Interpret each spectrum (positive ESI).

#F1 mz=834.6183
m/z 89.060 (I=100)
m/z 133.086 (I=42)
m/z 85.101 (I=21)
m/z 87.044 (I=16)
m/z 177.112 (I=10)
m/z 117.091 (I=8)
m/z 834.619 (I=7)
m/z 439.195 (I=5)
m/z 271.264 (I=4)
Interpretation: C41H88NO15+; most likely C41H84O15 as [M+NH4]+. No structure assigned. This scan alone may not settle the call. RT 6.4 min.
Candidates for C41H84O15 [M+NH4]+, with the chance of each: CCCCCCCCCCCCCOCCOCCOCCOCCOCCOCCOCCOCCOCCOCCOCCOCCOCCOCCO: 0.27 | CC(C)CCCCCCCCCCOCCOCCOCCOCCOCCOCCOCCOCCOCCOCCOCCOCCOCCOCCO: 0.04 | none of these: 0.69
Fragment ions: 85.101: C6H13+ | 87.044: C4H7O2+ | 89.060: C4H9O2+ | 117.091: C6H13O2+ | 133.086: C6H13O3+ | 177.112: C8H17O4+ | 834.619: C41H88NO15+ (precursor)

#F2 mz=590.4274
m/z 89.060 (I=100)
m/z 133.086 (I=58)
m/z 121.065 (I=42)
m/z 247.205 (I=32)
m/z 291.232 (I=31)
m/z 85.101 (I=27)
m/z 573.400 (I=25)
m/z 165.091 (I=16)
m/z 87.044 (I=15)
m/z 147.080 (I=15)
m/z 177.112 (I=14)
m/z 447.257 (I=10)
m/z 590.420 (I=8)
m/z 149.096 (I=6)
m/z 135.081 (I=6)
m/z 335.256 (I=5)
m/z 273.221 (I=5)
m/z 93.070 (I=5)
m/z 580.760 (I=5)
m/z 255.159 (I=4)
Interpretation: Tentatively CCCCCCCCCc1ccc(OCCOCCOCCOCCOCCOCCOCCOCCO)cc1 or a related isomer (C31H56O9, [M+NH4]+). Class: Phenol ethers. RT 6.4 min.
Candidates for C31H56O9 [M+NH4]+, with the chance of each: CCCCCCCCCc1ccc(OCCOCCOCCOCCOCCOCCOCCOCCO)cc1: 0.30 | CCCCCCC(C)(C)c1ccc(OCCOCCOCCOCCOCCOCCOCCOCCO)cc1: 0.20 | none of these: 0.50
Fragment ions: 85.101: C6H13+ | 87.044: C4H7O2+ | 93.070: C7H9+ | 121.065: C8H9O+ | 135.081: C9H11O+ | 147.080: C10H11O+ | 149.096: C10H13O+ | 165.091: C10H13O2+ | 247.205: C17H27O+ | 255.159: C14H23O4+ | 273.221: C19H29O+ | 291.232: C19H31O2+ | 447.257: C22H39O9+ | 573.400: C31H57O9+ loss of NH3 | 590.420: C31H60NO9+ (precursor)

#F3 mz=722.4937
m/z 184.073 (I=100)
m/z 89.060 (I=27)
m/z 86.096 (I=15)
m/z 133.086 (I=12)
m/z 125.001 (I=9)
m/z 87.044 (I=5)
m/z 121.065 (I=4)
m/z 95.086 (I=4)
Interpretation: Tentative composition C37H73NO10P+. RT 6.4 min.
Fragment ions: 86.096: C5H12N+ | 87.044: C4H7O2+ | 95.086: C7H11+ | 121.065: C8H9O+ | 125.001: C2H6O4P+ | 184.073: C5H15NO4P+

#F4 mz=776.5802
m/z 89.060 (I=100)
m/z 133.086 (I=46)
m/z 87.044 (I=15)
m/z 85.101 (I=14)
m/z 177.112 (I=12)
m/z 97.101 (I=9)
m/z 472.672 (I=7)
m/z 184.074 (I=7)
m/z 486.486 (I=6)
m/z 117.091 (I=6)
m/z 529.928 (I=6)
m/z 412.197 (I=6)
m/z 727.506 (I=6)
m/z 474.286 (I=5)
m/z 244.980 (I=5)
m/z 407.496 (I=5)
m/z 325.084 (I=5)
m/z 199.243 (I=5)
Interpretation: Fragments with one fitting formula: 133.086 C6H13O3+, 117.091 C6H13O2+, 97.101 C7H13+, 89.060 C4H9O2+, 87.044 C4H7O2+, 85.101 C6H13+. Often a marker: 133.086 (polyethylene glycol unit), 89.060 (polyethylene glycol unit); isomers are possible. Formula: undetermined. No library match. RT 6.5 min.

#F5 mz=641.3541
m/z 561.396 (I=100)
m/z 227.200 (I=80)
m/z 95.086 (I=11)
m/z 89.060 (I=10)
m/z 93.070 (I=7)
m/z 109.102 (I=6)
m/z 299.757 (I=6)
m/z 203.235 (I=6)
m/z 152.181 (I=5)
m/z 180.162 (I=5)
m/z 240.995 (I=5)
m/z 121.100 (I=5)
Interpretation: Tentatively CCCCCCCCCCCCOCCOCCOCCOCCOCCOCCOCCOCCOS(=O)(=O)O or a related isomer (C28H58O12S, [M+Na]+). Class: Organic sulfuric acids and derivatives. This ion alone may not settle the call. RT 6.2 min.
Fragment ions: 89.060: C4H9O2+ | 93.070: C7H9+ | 95.086: C7H11+ | 109.102: C8H13+ | 121.100: C9H13+ | 227.200: C14H27O2+ | 561.396: C28H58NaO9+ loss of SO3

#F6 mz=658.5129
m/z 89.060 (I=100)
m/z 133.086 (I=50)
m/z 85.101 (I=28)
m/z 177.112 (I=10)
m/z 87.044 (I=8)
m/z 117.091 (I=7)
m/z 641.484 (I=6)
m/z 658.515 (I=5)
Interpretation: Tentatively C13-Alcohol-10-ethoxylate, CCCCCCCCCCCCCOCCOCCOCCOCCOCCOCCOCCOCCOCCOCCO or a related isomer (C33H68O11, [M+NH4]+). Class: Organooxygen compounds. RT 6.5 min.
Candidates for C33H68O11 [M+NH4]+, with the chance of each: C13-Alcohol-10-ethoxylate, CCCCCCCCCCCCCOCCOCCOCCOCCOCCOCCOCCOCCOCCOCCO: 0.41 | CC(C)CCCCCCCCCCOCCOCCOCCOCCOCCOCCOCCOCCOCCOCCO: 0.05 | none of these: 0.54
Fragment ions: 85.101: C6H13+ | 87.044: C4H7O2+ | 89.060: C4H9O2+ | 117.091: C6H13O2+ | 133.086: C6H13O3+ | 177.112: C8H17O4+ | 641.484: C33H69O11+ loss of NH3 | 658.515: C33H72NO11+ (precursor)

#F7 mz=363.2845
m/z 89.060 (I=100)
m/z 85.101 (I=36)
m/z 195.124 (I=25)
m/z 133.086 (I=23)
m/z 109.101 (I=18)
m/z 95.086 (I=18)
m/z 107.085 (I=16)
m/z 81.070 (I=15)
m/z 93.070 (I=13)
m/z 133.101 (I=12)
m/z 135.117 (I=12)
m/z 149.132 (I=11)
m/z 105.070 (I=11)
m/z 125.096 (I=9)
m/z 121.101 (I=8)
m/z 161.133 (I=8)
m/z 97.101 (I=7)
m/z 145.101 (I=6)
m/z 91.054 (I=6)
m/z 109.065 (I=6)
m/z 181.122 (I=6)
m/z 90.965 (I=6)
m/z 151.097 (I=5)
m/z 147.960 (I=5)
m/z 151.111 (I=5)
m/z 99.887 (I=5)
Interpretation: Fragments with one fitting formula: 161.133 C12H17+, 149.132 C11H17+, 145.101 C11H13+, 135.117 C10H15+, 133.101 C10H13+, 133.086 C6H13O3+, 125.096 C8H13O+, 121.101 C9H13+, 109.101 C8H13+, 109.065 C7H9O+, 107.085 C8H11+, 105.070 C8H9+, 97.101 C7H13+, 95.086 C7H11+, 93.070 C7H9+, 91.054 C7H7+, 89.060 C4H9O2+, 85.101 C6H13+, 81.070 C6H9+. Often a marker: 133.086 (polyethylene glycol unit), 89.060 (polyethylene glycol unit); isomers are possible. Tentative formulas, best first: C18H39N2O5+ 0.28. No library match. RT 6.3 min.

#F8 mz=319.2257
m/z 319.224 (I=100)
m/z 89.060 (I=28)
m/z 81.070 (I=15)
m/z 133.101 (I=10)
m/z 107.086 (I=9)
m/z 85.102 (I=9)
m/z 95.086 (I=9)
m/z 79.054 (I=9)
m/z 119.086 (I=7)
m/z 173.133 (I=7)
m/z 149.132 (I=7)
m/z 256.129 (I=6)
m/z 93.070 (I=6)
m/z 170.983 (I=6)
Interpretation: Fragments with one fitting formula: 173.133 C13H17+, 149.132 C11H17+, 133.101 C10H13+, 119.086 C9H11+, 107.086 C8H11+, 95.086 C7H11+, 93.070 C7H9+, 89.060 C4H9O2+, 85.102 C6H13+, 81.070 C6H9+, 79.054 C6H7+. Often a marker: 89.060 (polyethylene glycol unit); isomers are possible. Tentative formulas, best first: C20H31O3+ 0.49. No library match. RT 6.4 min.

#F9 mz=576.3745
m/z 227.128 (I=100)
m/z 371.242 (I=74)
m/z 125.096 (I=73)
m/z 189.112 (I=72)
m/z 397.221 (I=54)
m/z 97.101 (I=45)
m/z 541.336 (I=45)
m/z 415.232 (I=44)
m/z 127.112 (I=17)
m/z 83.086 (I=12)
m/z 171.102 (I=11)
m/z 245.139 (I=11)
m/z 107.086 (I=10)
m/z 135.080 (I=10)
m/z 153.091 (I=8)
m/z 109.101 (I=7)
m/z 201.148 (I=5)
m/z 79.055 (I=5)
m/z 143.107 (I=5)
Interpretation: Tentative composition C29H54NO10+. RT 6.3 min.
Fragment ions: 79.055: C6H7+ | 83.086: C6H11+ | 97.101: C7H13+ | 107.086: C8H11+ | 109.101: C8H13+ | 125.096: C8H13O+ | 127.112: C8H15O+ | 135.080: C9H11O+ | 143.107: C8H15O2+ | 153.091: C9H13O2+ | 171.102: C9H15O3+ | 189.112: C9H17O4+ | 201.148: C11H21O3+ | 227.128: C12H19O4+ | 245.139: C12H21O5+ | 371.242: C20H35O6+ | 415.232: C21H35O8+ | 541.336: C29H49O9+ loss of H2O + NH3

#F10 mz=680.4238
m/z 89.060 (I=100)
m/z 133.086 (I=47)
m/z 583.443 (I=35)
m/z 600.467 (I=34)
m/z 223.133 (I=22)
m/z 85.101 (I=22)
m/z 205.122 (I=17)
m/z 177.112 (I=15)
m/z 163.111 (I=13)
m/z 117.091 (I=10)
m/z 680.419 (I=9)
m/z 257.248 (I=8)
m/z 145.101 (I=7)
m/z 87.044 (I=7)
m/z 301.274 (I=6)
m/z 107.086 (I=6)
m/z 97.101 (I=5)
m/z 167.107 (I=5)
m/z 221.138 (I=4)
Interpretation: Tentative composition C30H66NO13S+. RT 6.2 min.
Candidates for C30H62O13S [M+NH4]+, with the chance of each: CCCCCCCCCCCCOCCOCCOCCOCCOCCOCCOCCOCCOCCOS(=O)(=O)O: 0.44 | none of these: 0.56
Fragment ions: 85.101: C6H13+ | 87.044: C4H7O2+ | 89.060: C4H9O2+ | 97.101: C7H13+ | 107.086: C8H11+ | 117.091: C6H13O2+ | 133.086: C6H13O3+ | 145.101: C11H13+ | 163.111: C11H15O+ | 167.107: C10H15O2+ | 177.112: C8H17O4+ | 205.122: C13H17O2+ | 221.138: C10H21O5+ | 223.133: C13H19O3+ | 257.248: C16H33O2+ | 301.274: C18H37O3+ | 583.443: C30H63O10+ loss of H3NO3S | 680.419: C30H66NO13S+ (precursor)

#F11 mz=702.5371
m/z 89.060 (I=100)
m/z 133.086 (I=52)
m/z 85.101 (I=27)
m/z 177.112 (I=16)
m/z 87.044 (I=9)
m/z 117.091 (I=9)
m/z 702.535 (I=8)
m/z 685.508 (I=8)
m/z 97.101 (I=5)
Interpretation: C35H76NO12+; most likely C35H72O12 as [M+NH4]+. No structure assigned. Class: Organooxygen compounds. RT 6.5 min.
Candidates for C35H72O12 [M+NH4]+, with the chance of each: CCCCCCCCCCCCCOCCOCCOCCOCCOCCOCCOCCOCCOCCOCCOCCO: 0.47 | CC(C)CCCCCCCCCCOCCOCCOCCOCCOCCOCCOCCOCCOCCOCCOCCO: 0.04 | none of these: 0.49
Fragment ions: 85.101: C6H13+ | 87.044: C4H7O2+ | 89.060: C4H9O2+ | 97.101: C7H13+ | 117.091: C6H13O2+ | 133.086: C6H13O3+ | 177.112: C8H17O4+ | 685.508: C35H73O12+ loss of NH3 | 702.535: C35H76NO12+ (precursor)

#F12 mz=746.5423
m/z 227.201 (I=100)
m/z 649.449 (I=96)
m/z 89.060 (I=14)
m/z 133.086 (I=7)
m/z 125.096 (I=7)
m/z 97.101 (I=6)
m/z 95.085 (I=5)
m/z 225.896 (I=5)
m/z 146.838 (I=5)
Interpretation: Fragments with one fitting formula: 125.096 C8H13O+, 97.101 C7H13+, 89.060 C4H9O2+. Formula: undetermined. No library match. RT 6.2 min.

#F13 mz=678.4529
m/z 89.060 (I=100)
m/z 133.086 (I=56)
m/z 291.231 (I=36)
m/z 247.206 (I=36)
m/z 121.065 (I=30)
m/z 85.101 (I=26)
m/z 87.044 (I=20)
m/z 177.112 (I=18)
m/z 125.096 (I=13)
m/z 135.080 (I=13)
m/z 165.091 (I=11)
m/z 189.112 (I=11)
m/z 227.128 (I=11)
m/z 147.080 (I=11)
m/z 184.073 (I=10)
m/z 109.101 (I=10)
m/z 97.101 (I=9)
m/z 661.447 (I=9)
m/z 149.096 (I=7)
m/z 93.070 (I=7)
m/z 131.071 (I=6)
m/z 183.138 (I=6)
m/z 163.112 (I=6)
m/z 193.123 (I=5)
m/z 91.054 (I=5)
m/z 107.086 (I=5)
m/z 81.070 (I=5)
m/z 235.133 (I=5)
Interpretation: Fragments with one fitting formula: 163.112 C11H15O+, 149.096 C10H13O+, 135.080 C9H11O+, 133.086 C6H13O3+, 131.071 C6H11O3+, 125.096 C8H13O+, 121.065 C8H9O+, 109.101 C8H13+, 107.086 C8H11+, 97.101 C7H13+, 93.070 C7H9+, 91.054 C7H7+, 89.060 C4H9O2+, 87.044 C4H7O2+, 85.101 C6H13+, 81.070 C6H9+. Often a marker: 133.086 (polyethylene glycol unit), 89.060 (polyethylene glycol unit); isomers are possible. Tentative formulas, best first: C35H69NO7PS+ 0.12. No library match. RT 6.3 min.

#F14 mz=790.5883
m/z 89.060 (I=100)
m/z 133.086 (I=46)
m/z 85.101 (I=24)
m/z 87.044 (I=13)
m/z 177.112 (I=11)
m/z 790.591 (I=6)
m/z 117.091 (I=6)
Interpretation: C39H84NO14+; most likely C39H80O14 as [M+NH4]+. No structure assigned. RT 6.4 min.
Candidates for C39H80O14 [M+NH4]+, with the chance of each: CCCCCCCCCCCCCOCCOCCOCCOCCOCCOCCOCCOCCOCCOCCOCCOCCOCCO: 0.45 | CC(C)CCCCCCCCCCOCCOCCOCCOCCOCCOCCOCCOCCOCCOCCOCCOCCOCCO: 0.05 | none of these: 0.50
Fragment ions: 85.101: C6H13+ | 87.044: C4H7O2+ | 89.060: C4H9O2+ | 117.091: C6H13O2+ | 133.086: C6H13O3+ | 177.112: C8H17O4+ | 790.591: C39H84NO14+ (precursor)

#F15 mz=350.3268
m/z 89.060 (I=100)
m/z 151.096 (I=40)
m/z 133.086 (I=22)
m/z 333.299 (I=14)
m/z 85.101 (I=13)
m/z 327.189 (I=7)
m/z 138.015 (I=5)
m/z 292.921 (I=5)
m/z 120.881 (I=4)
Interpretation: Tentatively 2-[2-(2-tridecoxyethoxy)ethoxy]ethanol, CCCCCCCCCCCCCOCCOCCOCCO or a related isomer (C19H40O4, [M+NH4]+). RT 6.4 min.
Candidates for C19H40O4 [M+NH4]+, with the chance of each: 2-[2-(2-tridecoxyethoxy)ethoxy]ethanol, CCCCCCCCCCCCCOCCOCCOCCO: 0.55 | none of these: 0.45
Fragment ions: 85.101: C6H13+ | 151.096: C6H15O4+ | 333.299: C19H41O4+ loss of NH3

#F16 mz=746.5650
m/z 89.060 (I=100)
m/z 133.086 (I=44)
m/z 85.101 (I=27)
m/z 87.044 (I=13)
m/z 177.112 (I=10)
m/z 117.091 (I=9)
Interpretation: Tentatively CCCCCCCCCCCCCOCCOCCOCCOCCOCCOCCOCCOCCOCCOCCOCCOCCO or a related isomer (C37H76O13, [M+NH4]+). RT 6.4 min.
Candidates for C37H76O13 [M+NH4]+, with the chance of each: CCCCCCCCCCCCCOCCOCCOCCOCCOCCOCCOCCOCCOCCOCCOCCOCCO: 0.37 | CC(C)CCCCCCCCCCOCCOCCOCCOCCOCCOCCOCCOCCOCCOCCOCCOCCO: 0.04 | none of these: 0.59
Fragment ions: 85.101: C6H13+ | 87.044: C4H7O2+ | 89.060: C4H9O2+ | 117.091: C6H13O2+ | 133.086: C6H13O3+ | 177.112: C8H17O4+

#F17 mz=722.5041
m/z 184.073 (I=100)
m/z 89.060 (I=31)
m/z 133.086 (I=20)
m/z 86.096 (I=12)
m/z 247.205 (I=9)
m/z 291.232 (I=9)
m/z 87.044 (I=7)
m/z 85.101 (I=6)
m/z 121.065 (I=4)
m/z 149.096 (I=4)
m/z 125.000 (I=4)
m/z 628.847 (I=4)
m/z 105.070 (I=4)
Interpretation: Fragments with one fitting formula: 133.086 C6H13O3+, 89.060 C4H9O2+, 87.044 C4H7O2+, 86.096 C5H12N+, 85.101 C6H13+. Often a marker: 133.086 (polyethylene glycol unit), 89.060 (polyethylene glycol unit); isomers are possible. Formula: undetermined. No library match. RT 6.3 min.

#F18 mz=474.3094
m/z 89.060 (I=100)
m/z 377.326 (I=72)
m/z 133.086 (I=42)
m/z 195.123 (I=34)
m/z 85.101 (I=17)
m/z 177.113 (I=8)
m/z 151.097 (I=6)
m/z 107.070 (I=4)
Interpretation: Tentatively CCCCCCCCCCCCCOCCOCCOCCOCCOS(=O)(=O)O or a related isomer (C21H44O8S, [M+NH4]+). RT 6.5 min.
Candidates for C21H44O8S [M+NH4]+, with the chance of each: CCCCCCCCCCCCCOCCOCCOCCOCCOS(=O)(=O)O: 0.63 | none of these: 0.37
Fragment ions: 85.101: C6H13+ | 89.060: C4H9O2+ | 107.070: C4H11O3+ | 133.086: C6H13O3+ | 151.097: C6H15O4+ | 177.113: C8H17O4+ | 195.123: C8H19O5+ | 377.326: C21H45O5+ loss of H3NO3S

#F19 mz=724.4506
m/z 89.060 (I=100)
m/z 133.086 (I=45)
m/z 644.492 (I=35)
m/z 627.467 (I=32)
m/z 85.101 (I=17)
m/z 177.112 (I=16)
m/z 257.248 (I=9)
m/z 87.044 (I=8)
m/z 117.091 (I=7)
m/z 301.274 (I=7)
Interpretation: Tentatively CCCCCCCCCCCCOCCOCCOCCOCCOCCOCCOCCOCCOCCOCCOS(=O)(=O)O or a related isomer (C32H66O14S, [M+NH4]+). Class: Organic sulfuric acids and derivatives. RT 6.2 min.
Candidates for C32H66O14S [M+NH4]+, with the chance of each: CCCCCCCCCCCCOCCOCCOCCOCCOCCOCCOCCOCCOCCOCCOS(=O)(=O)O: 0.66 | none of these: 0.34
Fragment ions: 85.101: C6H13+ | 87.044: C4H7O2+ | 89.060: C4H9O2+ | 117.091: C6H13O2+ | 133.086: C6H13O3+ | 177.112: C8H17O4+ | 257.248: C16H33O2+ | 301.274: C18H37O3+ | 627.467: C32H67O11+ loss of H3NO3S

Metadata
Source given for the study: Homo sapiens
MS platform: Q Exactive
Preparation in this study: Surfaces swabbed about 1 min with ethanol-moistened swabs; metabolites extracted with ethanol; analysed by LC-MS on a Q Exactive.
Material: surface swab
Extract: ethanol
Setting: house
Dataset: Homechem LCMS data
